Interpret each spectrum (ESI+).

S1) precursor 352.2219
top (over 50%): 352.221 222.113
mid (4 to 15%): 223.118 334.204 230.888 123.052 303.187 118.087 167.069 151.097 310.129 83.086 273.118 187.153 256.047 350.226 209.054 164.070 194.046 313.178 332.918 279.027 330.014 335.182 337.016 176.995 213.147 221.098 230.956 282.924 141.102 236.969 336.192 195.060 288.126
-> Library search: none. No confident formula. Low-mass fragments fit 118.087 C5H12NO2+, 83.086 C6H11+. tR 0.9 min.

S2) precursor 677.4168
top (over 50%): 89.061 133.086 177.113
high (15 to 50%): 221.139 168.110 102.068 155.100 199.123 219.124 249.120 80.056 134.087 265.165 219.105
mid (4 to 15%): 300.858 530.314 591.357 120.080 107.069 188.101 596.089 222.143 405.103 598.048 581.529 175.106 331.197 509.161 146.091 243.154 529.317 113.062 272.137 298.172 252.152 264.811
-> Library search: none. No confident formula. Low-mass fragments fit 107.069 C4H11O3+, 89.061 C4H9O2+. Commonly read as 89.061 (polyethylene glycol unit), though other structures fit. tR 4.1 min.

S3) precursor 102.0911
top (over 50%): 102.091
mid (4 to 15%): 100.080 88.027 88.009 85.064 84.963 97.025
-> Ion formula C5H12NO+; adduct and structure open. This scan alone may not settle the call. tR 0.8 min.

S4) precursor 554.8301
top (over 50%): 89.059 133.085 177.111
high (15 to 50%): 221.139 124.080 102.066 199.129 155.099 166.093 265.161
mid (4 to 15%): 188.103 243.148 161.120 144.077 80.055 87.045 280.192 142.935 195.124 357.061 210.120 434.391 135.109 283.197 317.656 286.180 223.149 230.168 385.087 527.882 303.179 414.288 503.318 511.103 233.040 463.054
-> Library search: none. No confident formula. Low-mass fragments fit 89.059 C4H9O2+, 87.045 C4H7O2+. Commonly read as 89.059 (polyethylene glycol unit), though other structures fit. tR 4.0 min.

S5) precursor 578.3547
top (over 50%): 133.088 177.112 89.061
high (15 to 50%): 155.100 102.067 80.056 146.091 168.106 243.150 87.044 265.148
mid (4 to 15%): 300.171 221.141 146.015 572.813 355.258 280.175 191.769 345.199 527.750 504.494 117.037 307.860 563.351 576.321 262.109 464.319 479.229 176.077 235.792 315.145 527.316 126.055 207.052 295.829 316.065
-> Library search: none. No confident formula. Low-mass fragments fit 146.091 C5H12N3O2+, 89.061 C4H9O2+, 87.044 C4H7O2+. Commonly read as 89.061 (polyethylene glycol unit), though other structures fit. tR 4.0 min.

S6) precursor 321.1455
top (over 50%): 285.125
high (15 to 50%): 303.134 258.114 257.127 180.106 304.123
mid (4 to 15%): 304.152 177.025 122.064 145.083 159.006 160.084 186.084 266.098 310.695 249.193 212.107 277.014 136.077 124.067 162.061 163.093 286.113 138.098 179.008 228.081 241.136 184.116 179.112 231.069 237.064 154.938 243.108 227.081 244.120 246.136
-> Tentative composition C16H21N2O5+. tR 3.0 min.
Annotated peaks: m/z 136.077 C8H10NO+ | m/z 212.107 C14H14NO+ | m/z 227.081 C13H11N2O2+ | m/z 257.127 C15H17N2O2+ | m/z 258.114 C15H16NO3+ | m/z 285.125 C16H17N2O3+ | m/z 303.134 C16H19N2O4+

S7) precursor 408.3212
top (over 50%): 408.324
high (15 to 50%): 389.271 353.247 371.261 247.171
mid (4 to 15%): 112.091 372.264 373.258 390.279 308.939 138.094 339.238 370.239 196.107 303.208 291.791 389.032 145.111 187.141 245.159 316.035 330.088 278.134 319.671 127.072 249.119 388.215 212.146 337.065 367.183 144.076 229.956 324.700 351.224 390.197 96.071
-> Tentative composition C23H42N3O3+. This scan alone may not settle the call. tR 3.7 min.

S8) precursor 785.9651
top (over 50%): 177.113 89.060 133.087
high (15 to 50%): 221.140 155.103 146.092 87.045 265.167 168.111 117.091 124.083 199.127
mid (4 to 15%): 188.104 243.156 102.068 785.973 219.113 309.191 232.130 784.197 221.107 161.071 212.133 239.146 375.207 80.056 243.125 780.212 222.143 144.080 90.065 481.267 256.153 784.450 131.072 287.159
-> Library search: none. No confident formula. Low-mass fragments fit 89.060 C4H9O2+, 87.045 C4H7O2+. Commonly read as 89.060 (polyethylene glycol unit), though other structures fit. tR 4.2 min.

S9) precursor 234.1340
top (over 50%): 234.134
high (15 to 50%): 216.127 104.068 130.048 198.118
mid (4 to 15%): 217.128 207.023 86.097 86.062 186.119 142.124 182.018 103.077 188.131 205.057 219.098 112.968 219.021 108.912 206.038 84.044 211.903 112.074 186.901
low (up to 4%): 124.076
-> Ion C10H20NO5+, likely [M+H]+ of C10H19NO5; structure open. tR 1.2 min.

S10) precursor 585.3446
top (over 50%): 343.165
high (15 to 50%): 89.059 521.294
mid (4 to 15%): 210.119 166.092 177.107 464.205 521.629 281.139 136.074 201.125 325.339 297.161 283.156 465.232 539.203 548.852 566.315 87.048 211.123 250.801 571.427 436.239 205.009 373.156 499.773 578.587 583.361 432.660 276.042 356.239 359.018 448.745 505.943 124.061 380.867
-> Tentative composition C27H53O13+. This scan alone may not settle the call. Much of the strong signal is not assigned to this ion. tR 3.8 min.

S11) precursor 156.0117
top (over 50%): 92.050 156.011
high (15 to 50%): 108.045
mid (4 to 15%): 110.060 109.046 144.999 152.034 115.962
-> [M+H-H2O]+ of C6H7NO3S, probably Sulfanilic acid, Nc1ccc(S(=O)(=O)O)cc1. tR 2.2 min.
Candidates for C6H7NO3S [M+H-H2O]+, with the chance of each: Sulfanilic acid, Nc1ccc(S(=O)(=O)O)cc1 85% | something else 15%
Annotated peaks: m/z 92.050 C6H6N+ (piece *c1ccc(N)cc1) | m/z 108.045 C6H6NO+ | m/z 156.011 C6H6NO2S+ precursor

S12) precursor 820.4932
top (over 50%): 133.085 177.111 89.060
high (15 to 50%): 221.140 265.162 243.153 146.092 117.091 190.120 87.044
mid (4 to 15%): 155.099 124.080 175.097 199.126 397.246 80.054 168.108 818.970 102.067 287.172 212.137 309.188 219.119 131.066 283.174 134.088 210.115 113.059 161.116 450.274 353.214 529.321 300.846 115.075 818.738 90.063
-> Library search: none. No confident formula. Low-mass fragments fit 89.060 C4H9O2+, 87.044 C4H7O2+. Commonly read as 89.060 (polyethylene glycol unit), though other structures fit. tR 4.3 min.

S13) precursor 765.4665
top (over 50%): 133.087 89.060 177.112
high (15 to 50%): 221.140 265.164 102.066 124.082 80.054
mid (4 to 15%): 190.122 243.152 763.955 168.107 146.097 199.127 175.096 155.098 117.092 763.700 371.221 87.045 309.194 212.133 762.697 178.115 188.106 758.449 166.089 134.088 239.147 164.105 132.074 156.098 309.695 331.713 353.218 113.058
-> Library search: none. No confident formula. Low-mass fragments fit 146.097 C10H12N+, 117.092 C6H13O2+, 89.060 C4H9O2+, 87.045 C4H7O2+. Commonly read as 89.060 (polyethylene glycol unit), though other structures fit. tR 4.2 min.

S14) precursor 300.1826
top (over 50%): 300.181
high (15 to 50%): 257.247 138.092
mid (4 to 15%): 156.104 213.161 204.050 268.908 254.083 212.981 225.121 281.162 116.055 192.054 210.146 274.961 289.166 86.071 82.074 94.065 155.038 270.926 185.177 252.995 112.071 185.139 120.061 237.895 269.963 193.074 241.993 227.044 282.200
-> Ion formula C15H26NO5+; adduct and structure open. This scan alone may not settle the call. tR 0.9 min.

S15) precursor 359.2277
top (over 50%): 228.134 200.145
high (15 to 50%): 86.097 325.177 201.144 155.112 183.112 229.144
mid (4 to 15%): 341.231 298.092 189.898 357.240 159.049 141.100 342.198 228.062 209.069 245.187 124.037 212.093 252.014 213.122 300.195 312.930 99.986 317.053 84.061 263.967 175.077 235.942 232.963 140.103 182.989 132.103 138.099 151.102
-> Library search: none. Candidate ion formulas, none certain: C16H31N4O5+ 0.19. Low-mass fragments fit 132.103 C6H14NO2+, 86.097 C5H12N+. Commonly read as 86.097 (leucine or isoleucine immonium), though other structures fit. tR 2.6 min.

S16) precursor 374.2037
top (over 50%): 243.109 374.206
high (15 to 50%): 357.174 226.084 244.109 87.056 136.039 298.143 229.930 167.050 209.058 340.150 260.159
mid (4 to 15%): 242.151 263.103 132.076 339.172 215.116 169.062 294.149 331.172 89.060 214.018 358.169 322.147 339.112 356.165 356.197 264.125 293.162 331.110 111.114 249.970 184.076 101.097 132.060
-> Tentative composition C15H28N5O6+. tR 0.7 min.
Candidates for C15H27N5O6 [M+H]+, with the chance of each: Asn-Gln-Leu, CC(C)CC(NC(=O)C(CCC(N)=O)NC(=O)C(N)CC(N)=O)C(=O)O 14% | Asn-Gln-Ile, CCC(C)C(NC(=O)C(CCC(N)=O)NC(=O)C(N)CC(N)=O)C(=O)O 6% | something else 80%
Annotated peaks: m/z 87.056 C3H7N2O+ | m/z 89.060 C4H9O2+ | m/z 101.097 C6H13O+ | m/z 132.076 C4H10N3O2+ | m/z 136.039 C7H6NO2+ | m/z 167.050 C12H7O+ | m/z 169.062 C7H9N2O3+ | m/z 184.076 C12H10NO+ | m/z 215.116 C13H15N2O+ | m/z 242.151 C11H20N3O3+ | m/z 243.109 C9H15N4O4+ | m/z 260.159 C11H22N3O4+ | m/z 263.103 C13H15N2O4+ | m/z 293.162 C14H21N4O3+ | m/z 357.174 C15H25N4O6+ | m/z 358.169 C14H24N5O6+ | m/z 374.206 C15H28N5O6+ precursor

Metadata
Source: Homo sapiens
Acquired on: impact
Sample: material: feces; time: day 18; extract: ethanol-water (9:1); method: C18 reverse phase, ESI positive, Maxis Impact HD; clinical group: healthy
Project: Malawi Legume Study
Accession: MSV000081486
